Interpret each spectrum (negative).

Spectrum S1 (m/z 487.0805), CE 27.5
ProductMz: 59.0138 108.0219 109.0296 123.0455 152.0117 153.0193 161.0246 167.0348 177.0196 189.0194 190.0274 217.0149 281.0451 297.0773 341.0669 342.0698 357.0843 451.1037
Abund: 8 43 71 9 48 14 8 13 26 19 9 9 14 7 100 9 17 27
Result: Tentative composition C24H20ClO9-. Estimated probability 0.56.
Fragment ions: 59.0138 = C2H3O2- | 108.0219 = C6H4O2-• | 109.0296 = C6H5O2- | 123.0455 = C7H7O2- | 152.0117 = C7H4O4-• | 153.0193 = C7H5O4- | 161.0246 = C9H5O3- | 167.0348 = C8H7O4- | 177.0196 = C9H5O4- | 281.0451 = C16H9O5- | 297.0773 = C17H13O5- loss of C7H7ClO4 | 341.0669 = C18H13O7- loss of C6H7ClO2 | 451.1037 = C24H19O9- loss of HCl
Possible structures for C24H20O9 [M+Cl]- (probability): Cinchonain-Ib, O=C1CC(c2ccc(O)c(O)c2)c2c(cc(O)c3c2OC(c2ccc(O)c(O)c2)C(O)C3)O1 47% | something else 53%

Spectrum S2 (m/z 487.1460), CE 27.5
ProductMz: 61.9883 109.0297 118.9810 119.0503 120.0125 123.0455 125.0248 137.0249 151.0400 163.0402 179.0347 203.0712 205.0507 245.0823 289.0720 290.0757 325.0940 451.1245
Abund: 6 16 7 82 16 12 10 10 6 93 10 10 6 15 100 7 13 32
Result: C21H27O13-; most likely C21H28O13 as [M-H]-. No structure assigned. Estimated probability 0.84.
Fragment ions: 109.0297 = C6H5O2- | 119.0503 = C8H7O- | 123.0455 = C7H7O2- | 125.0248 = C6H5O3- | 137.0249 = C7H5O3- | 151.0400 = C8H7O3- | 163.0402 = C9H7O3- | 179.0347 = C9H7O4- | 203.0712 = C12H11O3- | 205.0507 = C11H9O4- | 245.0823 = C14H13O4- | 289.0720 = C15H13O6- loss of C6H14O7 | 325.0940 = C15H17O8- loss of C6H10O5 | 451.1245 = C21H23O11- loss of 2 H2O

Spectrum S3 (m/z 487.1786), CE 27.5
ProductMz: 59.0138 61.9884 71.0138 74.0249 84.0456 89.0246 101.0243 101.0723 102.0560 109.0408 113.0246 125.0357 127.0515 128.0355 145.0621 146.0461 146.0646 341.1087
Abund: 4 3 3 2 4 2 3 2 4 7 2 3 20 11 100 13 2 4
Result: By mass alone: 145.0621 C5H9N2O3-, 128.0355 C5H6NO3-, 127.0515 C5H7N2O2-, 109.0408 C5H5N2O-. Candidate ion formulas, none certain: C17H31N2O14- (97% of fragment height). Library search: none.

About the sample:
Species named by the depositors: Clematis chinensis
Instrument: Q Exactive
Study: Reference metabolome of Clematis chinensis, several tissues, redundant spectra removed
